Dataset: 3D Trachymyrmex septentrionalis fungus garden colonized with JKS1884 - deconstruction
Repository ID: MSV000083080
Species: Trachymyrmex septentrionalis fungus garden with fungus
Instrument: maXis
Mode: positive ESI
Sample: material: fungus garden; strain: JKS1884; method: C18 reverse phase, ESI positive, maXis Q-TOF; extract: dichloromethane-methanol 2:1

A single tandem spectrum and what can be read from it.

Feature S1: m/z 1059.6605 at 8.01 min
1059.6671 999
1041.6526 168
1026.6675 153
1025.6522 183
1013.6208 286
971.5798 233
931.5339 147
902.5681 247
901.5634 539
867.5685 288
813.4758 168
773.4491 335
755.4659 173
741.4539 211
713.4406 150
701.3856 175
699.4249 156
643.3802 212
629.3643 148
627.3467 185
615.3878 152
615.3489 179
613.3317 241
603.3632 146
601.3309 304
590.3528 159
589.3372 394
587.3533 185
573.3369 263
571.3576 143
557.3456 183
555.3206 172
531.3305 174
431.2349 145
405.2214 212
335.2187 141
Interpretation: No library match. Formula: undetermined. Precursor loses H2O to 1041.6526, C2H6O to 1013.6208.
